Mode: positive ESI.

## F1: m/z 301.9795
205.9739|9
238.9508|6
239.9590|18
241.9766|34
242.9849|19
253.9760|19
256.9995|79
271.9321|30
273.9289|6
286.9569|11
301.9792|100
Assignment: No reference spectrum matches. Formula candidates: C12H10Cl2NO2S+ (score 0.43, explains 73%). Losses from the precursor: CH4S to 253.9760. Retention time: 8.0 min.

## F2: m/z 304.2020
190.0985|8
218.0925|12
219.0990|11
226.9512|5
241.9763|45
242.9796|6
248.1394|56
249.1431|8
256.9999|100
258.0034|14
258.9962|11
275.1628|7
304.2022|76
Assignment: The ion is C17H26N3O2+. This scan alone may not settle the call. Some main peaks are unassigned, so the spectrum may be mixed. Retention time: 8.1 min.

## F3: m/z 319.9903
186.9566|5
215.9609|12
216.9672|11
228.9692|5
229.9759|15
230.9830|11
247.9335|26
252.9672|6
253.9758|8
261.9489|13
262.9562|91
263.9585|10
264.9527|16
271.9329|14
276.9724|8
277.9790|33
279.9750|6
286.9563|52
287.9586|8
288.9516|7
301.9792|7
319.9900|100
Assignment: Likely inorganic or metal-containing ion. Retention time: 8.0 min.

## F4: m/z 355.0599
97.0761|5 [C5H9N2+]
144.0446|22 [C9H6NO+]
164.0161|9 [C8H6NOS+]
189.9955|6
217.9918|8
236.0014|11
241.0976|13
259.0541|7 [C13H11N2O2S+ (loss of C2H8S2)]
260.0605|5 [C13H12N2O2S+•]
274.0776|5 [C14H14N2O2S+•]
275.0847|22 [C14H15N2O2S+ (loss of CH4S2)]
291.0270|10
292.0334|12 [C13H12N2O2S2+•]
293.0415|38 [C13H13N2O2S2+ (loss of C2H6S)]
294.0446|6
307.0563|16 [C14H15N2O2S2+ (loss of CH4S)]
308.0646|9 [C14H16N2O2S2+•]
309.9895|5
325.0139|30 [C13H13N2O2S3+ (loss of C2H6)]
326.0174|5
353.0594|17
355.0607|100 [C15H19N2O2S3+ (precursor)]
Assignment: C15H19N2O2S3+; most likely C15H18N2O2S3 as [M+H]+. No structure assigned. Retention time: 7.8 min.

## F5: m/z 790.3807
105.0699|69 [C8H9+]
106.0733|7
106.9980|18 [C2H3O5+]
121.0648|28 [C8H9O+]
122.0687|4
129.0543|6 [C6H9O3+]
147.0656|9 [C6H11O4+]
267.1240|10
360.9946|24
361.9972|5
387.1806|50 [C22H27O6+]
388.1839|12
404.2058|17 [C22H30NO6+]
405.2096|5
406.1524|5
407.9878|12
409.1624|100
410.1673|6
Assignment: Tentative composition C44H56NO12+. Another ion of the same compound would help confirm this. Retention time: 8.7 min.

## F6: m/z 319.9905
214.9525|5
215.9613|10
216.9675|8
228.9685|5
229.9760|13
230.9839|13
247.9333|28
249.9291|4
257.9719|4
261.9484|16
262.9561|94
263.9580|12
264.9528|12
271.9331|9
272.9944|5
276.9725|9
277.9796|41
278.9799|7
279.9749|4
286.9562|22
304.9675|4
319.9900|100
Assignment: Likely inorganic or metal-containing ion. Retention time: 8.0 min.

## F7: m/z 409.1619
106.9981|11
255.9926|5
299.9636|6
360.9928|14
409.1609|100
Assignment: The ion is C22H26NaO6+. Another ion of the same compound would help confirm this. Retention time: 8.5 min.

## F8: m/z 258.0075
181.0016|7
182.0085|8 [C8H8NS2+ (loss of C2H4OS)]
208.9963|6
210.0041|100 [C9H8NOS2+ (loss of CH4S)]
211.0072|13
211.9996|9
226.9523|4
241.9762|6 [C9H8NOS3+ (loss of CH4)]
242.9832|17 [C9H9NOS3+•]
258.0074|100 [C10H12NOS3+ (precursor)]
Assignment: Tentative composition C10H12NOS3+. Retention time: 8.0 min.
Structure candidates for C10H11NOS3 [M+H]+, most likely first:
CSc1cc(O)c(SC)c2sc(C)nc12 (in silico) 13%
none of these 87%

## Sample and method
Sample origin: Burkholderia
Mass spectrometer: impact
Preparation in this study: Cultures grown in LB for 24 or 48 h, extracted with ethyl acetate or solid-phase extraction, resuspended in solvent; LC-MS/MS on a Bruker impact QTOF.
Extract: ethyl acetate
Medium: LB
Time: 24 h
Strain: Burkholderia cenocepacia J2315
Dataset: Burkholderia trimethoprim LB
